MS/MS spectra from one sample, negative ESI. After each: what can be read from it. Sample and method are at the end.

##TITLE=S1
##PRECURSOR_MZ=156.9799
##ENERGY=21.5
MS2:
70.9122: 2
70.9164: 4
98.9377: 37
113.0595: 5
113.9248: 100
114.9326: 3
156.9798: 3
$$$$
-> Reads as inorganic or metal-containing ion. RT 1019 s.

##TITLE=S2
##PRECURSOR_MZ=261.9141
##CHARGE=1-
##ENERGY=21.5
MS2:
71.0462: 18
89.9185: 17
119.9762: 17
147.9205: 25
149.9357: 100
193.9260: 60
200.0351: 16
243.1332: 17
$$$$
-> Reads as inorganic or metal-containing ion. This scan alone may not settle the call. RT 1014 s.

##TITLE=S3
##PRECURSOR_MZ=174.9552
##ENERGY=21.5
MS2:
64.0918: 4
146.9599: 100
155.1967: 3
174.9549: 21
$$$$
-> Reads as inorganic or metal-containing ion. This scan alone may not settle the call. RT 1015 s.

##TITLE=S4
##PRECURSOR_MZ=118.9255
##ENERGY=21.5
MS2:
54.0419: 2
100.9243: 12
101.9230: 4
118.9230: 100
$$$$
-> Reads as inorganic or metal-containing ion. This scan alone may not settle the call. The spectrum may be mixed. RT 1014 s.

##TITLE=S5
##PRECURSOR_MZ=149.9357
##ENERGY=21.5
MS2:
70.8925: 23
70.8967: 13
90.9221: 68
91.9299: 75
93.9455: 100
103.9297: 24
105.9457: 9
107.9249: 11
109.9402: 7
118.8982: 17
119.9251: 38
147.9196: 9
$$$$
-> Reads as inorganic or metal-containing ion. RT 1015 s.

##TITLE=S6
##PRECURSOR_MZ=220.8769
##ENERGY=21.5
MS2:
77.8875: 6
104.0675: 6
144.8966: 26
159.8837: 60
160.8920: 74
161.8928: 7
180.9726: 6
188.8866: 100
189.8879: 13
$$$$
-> Reads as inorganic or metal-containing ion. RT 1015 s.

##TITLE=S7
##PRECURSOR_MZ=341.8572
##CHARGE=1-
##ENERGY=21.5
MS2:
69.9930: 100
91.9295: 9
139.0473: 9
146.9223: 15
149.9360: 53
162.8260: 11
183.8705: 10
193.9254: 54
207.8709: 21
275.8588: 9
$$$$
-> Reads as inorganic or metal-containing ion. RT 1014 s.

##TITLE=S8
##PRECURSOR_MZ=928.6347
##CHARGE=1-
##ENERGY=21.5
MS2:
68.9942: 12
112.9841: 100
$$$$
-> Ion formula probably C48H91NNaO14-. This ion alone may not settle the call. RT 1012 s.

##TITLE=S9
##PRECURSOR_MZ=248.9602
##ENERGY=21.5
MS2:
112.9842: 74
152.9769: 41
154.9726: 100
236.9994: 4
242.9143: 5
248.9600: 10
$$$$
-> Reads as inorganic or metal-containing ion. RT 1018 s.

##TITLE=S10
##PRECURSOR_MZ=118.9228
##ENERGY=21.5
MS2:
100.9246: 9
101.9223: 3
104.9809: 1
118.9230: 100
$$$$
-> Reads as inorganic or metal-containing ion. This scan alone may not settle the call. The spectrum may be mixed. RT 1016 s.

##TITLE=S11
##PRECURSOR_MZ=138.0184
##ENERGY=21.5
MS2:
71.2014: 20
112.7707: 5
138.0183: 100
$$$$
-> Reads as inorganic or metal-containing ion. This scan alone may not settle the call. RT 1016 s.

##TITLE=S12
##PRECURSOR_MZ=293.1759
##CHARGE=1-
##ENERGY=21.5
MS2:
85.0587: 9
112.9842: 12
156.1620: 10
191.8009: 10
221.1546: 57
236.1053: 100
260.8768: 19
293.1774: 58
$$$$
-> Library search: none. Tentative formulas, best first: C17H25O4-, score 0.72. RT 1014 s.

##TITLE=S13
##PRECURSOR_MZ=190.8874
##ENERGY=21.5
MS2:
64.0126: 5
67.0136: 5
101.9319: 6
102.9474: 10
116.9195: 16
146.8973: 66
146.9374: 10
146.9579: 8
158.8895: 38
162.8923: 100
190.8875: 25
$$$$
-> Reads as inorganic or metal-containing ion. RT 1017 s.

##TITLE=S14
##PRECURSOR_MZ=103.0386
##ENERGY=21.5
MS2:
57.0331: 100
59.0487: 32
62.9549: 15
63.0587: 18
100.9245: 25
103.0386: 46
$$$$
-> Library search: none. Formula: undetermined. Precursor loses CO2 to 59.0487, CH2O2 to 57.0331. RT 1017 s.

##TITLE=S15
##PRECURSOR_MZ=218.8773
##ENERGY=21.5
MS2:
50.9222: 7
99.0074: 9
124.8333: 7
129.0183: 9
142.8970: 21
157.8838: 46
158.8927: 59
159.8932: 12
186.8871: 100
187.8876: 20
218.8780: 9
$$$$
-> Reads as inorganic or metal-containing ion. RT 1017 s.

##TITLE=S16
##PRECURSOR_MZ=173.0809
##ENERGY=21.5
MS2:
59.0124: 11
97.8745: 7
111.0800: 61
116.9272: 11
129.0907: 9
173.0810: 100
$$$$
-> Reads as inorganic or metal-containing ion. This scan alone may not settle the call. RT 1017 s.

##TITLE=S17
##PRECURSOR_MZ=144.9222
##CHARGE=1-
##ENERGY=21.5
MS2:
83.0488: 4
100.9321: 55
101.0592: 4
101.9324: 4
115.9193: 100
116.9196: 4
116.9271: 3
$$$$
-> Reads as inorganic or metal-containing ion. RT 1014 s.

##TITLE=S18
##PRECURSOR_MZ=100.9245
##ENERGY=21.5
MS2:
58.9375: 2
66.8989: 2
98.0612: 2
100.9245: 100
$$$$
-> Reads as inorganic or metal-containing ion. This scan alone may not settle the call. The spectrum may be mixed. RT 1016 s.

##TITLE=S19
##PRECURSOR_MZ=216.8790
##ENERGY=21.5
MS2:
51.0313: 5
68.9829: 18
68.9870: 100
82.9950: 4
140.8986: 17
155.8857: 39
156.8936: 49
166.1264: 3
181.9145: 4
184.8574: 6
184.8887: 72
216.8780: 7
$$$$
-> Reads as inorganic or metal-containing ion. RT 1016 s.

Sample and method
Organism: Solanum lycopersicum
MS platform: Thermo Q Exactive Plus Orbitrap
Sample: material: roots; strain: Moneymaker; treatment: hypoxia (48 h waterlogging); extract: isopropanol/chloroform/methanol lipid extraction; method: C30 reversed phase, negative mode; chromatography: Reversed phase; Thermo Accucore C30 (150 x 2.1mm,2.6um)
Dataset: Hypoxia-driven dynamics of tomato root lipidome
